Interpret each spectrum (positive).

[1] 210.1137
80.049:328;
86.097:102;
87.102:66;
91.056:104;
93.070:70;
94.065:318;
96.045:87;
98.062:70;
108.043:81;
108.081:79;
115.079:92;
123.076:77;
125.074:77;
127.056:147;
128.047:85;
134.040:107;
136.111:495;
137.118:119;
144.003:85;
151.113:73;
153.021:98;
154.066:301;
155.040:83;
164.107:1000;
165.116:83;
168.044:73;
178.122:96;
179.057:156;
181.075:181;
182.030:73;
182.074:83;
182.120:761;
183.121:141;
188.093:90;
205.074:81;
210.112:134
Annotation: Ion C11H16NO3+, likely [M+H]+ of C11H15NO3; structure open. Eluted at 196 s.

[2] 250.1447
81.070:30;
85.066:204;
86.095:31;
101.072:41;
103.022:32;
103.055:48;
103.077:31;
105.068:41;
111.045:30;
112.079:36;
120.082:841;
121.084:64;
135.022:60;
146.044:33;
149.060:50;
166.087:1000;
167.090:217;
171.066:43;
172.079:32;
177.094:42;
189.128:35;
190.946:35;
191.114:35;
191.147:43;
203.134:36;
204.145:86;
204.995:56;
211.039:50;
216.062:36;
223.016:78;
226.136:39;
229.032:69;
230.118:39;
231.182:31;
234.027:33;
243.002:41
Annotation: Ion formula C14H20NO3+; adduct and structure open. This scan alone may not settle the call. Eluted at 189 s.
Fragment ions: 85.066: C5H9O+ loss of C9H11NO2; 103.055: C8H7+ loss of C6H13NO3; 120.082: C8H10N+ loss of C6H10O3; 149.060: C9H9O2+ loss of C5H11NO; 166.087: C9H12NO2+ loss of C5H8O

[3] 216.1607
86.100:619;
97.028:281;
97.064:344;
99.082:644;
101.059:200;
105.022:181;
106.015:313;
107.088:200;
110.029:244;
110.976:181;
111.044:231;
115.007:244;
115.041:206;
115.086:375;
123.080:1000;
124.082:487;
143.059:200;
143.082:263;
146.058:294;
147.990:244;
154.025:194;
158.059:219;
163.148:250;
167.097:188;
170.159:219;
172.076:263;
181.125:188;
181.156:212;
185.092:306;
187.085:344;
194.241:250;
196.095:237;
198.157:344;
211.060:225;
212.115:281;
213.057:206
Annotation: Best ion formula, uncertain: C11H22NO3+. Much of the strong signal is not assigned to this ion. Eluted at 186 s.

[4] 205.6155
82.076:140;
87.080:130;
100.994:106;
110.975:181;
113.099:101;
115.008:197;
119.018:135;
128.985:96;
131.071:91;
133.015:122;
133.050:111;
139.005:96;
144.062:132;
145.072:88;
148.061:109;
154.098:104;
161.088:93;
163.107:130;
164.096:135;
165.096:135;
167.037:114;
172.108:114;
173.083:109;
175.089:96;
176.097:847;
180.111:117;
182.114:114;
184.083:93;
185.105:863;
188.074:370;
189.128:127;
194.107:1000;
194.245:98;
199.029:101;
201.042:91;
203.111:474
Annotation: No annotation. Eluted at 196 s.

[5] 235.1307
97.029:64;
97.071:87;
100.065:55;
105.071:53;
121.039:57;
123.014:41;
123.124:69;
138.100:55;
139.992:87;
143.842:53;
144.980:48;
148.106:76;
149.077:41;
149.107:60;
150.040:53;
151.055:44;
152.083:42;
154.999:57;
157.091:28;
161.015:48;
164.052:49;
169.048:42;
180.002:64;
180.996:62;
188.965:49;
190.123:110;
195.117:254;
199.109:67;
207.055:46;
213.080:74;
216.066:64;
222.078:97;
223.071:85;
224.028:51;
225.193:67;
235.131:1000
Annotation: Ion formula C12H20NaO3+; adduct and structure open. Another ion of the same compound would help confirm this. Eluted at 189 s.

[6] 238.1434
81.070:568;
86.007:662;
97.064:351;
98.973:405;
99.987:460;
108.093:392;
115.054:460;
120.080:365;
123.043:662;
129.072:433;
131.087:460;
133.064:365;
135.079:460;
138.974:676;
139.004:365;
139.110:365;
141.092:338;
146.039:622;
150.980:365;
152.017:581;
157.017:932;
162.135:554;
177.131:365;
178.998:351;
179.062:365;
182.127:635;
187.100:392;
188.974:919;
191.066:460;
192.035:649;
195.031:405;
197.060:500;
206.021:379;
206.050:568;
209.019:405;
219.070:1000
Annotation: Best ion formula, uncertain: C11H21NNaO3+. Another ion of the same compound would help confirm this. Much of the strong signal is not assigned to this ion. Eluted at 185 s.

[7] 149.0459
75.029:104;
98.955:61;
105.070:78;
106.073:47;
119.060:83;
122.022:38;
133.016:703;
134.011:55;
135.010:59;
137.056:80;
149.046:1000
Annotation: Ion C6H13S2+, likely [M+H]+ of C6H12S2; structure open. This scan alone may not settle the call. Eluted at 199 s.
Fragment ions: 133.016: C5H9S2+ loss of CH4; 149.046: C6H13S2+ (precursor)
Ranked candidates for C6H12S2 [M+H]+: Allyl propyl disulfide, C=CCSSCCC (0.09); 2,2-dimethyl-1,3-dithiane, CC1(C)SCCCS1 (0.09); none of these (0.82)

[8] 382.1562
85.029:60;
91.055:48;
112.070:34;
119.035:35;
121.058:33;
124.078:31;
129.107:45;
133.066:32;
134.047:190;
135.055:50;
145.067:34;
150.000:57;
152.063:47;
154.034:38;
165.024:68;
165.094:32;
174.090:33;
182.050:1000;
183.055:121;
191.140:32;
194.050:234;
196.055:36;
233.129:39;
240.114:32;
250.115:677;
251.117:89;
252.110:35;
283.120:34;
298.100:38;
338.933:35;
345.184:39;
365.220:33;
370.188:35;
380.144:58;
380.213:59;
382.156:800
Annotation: [M+H]+ of C16H23N5O4S, probably CSc1nc(NCC=C(C)C)c2ncn(C3OC(CO)C(O)C3O)c2n1. Eluted at 191 s.
Fragment ions: 85.029: C4H5O2+; 91.055: C7H7+; 134.047: C5H4N5+; 135.055: C7H7N2O+; 150.000: C7H4NOS+; 165.024: C6H5N4S+; 250.115: C13H18N2OS+•; 382.156: C16H24N5O4S+ (precursor)
Ranked candidates for C16H23N5O4S [M+H]+: CSc1nc(NCC=C(C)C)c2ncn(C3OC(CO)C(O)C3O)c2n1 (0.74); none of these (0.26)

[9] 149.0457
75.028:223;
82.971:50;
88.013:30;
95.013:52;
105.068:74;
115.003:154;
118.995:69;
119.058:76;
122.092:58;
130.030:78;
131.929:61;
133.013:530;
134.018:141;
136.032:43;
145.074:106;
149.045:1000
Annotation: Best ion formula, uncertain: C5H9O5+. This scan alone may not settle the call. Eluted at 199 s.

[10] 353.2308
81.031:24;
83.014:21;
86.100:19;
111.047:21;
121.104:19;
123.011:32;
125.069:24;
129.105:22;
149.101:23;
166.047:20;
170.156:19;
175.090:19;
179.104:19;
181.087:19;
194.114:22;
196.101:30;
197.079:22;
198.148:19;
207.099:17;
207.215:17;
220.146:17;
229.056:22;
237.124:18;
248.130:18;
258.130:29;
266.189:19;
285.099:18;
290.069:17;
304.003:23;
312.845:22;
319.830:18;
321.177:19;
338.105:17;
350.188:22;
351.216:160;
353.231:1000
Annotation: By mass alone: 170.156 C10H20NO+, 83.014 C4H3O2+. Eluted at 197 s.

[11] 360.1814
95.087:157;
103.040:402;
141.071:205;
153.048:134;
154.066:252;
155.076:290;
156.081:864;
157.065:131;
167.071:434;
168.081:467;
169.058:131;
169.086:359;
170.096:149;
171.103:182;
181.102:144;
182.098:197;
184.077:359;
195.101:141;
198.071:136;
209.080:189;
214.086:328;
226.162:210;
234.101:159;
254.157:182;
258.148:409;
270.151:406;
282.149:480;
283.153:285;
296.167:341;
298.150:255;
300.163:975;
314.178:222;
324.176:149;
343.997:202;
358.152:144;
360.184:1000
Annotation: Neutral losses: CH2O2 + H2O to 296.167. By mass alone: 156.081 C11H10N+, 141.071 C11H9+, 103.040 C4H7O3+. Eluted at 198 s.

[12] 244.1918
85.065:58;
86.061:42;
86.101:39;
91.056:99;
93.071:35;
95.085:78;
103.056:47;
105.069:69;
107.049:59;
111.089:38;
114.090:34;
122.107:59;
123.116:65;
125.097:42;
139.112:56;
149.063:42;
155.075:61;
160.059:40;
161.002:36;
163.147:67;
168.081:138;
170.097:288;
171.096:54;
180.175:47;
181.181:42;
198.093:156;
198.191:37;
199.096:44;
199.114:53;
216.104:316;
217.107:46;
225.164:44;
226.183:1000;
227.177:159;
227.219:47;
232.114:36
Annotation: Best ion formula, uncertain: C13H26NO3+. Eluted at 194 s.

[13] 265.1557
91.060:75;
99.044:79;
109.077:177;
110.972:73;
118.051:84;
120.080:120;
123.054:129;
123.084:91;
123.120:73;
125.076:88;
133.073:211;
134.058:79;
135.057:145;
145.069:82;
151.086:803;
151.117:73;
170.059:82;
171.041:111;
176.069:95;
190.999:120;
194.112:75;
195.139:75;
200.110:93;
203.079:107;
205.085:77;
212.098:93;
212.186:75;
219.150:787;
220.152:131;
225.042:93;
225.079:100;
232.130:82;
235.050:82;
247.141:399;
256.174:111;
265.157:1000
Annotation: Best ion formula, uncertain: C14H21N2O3+. Eluted at 186 s.

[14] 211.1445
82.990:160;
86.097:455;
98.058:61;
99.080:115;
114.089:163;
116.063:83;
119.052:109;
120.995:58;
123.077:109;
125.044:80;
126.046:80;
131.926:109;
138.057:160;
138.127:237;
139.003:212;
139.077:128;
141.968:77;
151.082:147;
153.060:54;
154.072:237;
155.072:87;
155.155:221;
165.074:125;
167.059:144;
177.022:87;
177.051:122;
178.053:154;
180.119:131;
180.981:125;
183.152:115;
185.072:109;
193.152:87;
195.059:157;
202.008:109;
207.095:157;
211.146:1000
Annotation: Tentatively Cyclo(proline-leucine), CC(C)CC1NC(=O)C2CCCN2C1=O or a related isomer (C11H18N2O2, [M+H]+). Eluted at 201 s.

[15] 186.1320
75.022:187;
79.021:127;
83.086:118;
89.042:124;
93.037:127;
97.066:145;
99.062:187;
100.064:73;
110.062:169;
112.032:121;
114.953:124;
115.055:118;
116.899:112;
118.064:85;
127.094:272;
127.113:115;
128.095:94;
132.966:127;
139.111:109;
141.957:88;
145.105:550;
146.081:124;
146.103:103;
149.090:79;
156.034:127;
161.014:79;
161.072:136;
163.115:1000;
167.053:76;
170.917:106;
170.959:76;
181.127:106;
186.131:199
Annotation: By mass alone: 83.086 C6H11+. Eluted at 186 s.

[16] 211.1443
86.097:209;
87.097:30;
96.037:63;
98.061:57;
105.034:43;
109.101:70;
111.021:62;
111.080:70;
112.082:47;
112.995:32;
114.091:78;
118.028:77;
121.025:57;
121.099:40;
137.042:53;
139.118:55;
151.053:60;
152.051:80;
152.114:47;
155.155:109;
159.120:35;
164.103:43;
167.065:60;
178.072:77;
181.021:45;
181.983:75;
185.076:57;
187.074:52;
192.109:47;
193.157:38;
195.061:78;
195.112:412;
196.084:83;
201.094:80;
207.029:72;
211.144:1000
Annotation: Best ion formula, uncertain: C11H19N2O2+. Eluted at 186 s.

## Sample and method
Organism or sample type: Paraeggerthella hongkongensis
Mass spectrometer: maXis
Preparation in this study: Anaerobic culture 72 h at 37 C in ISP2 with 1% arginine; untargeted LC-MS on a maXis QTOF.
Time: 72 h
Setting: anaerobic, 37 C
Medium: ISP2 with 1% arginine
Strain: RC22A
Method: maXis
Data set: UCSF E lenta cultures of 30 isolates
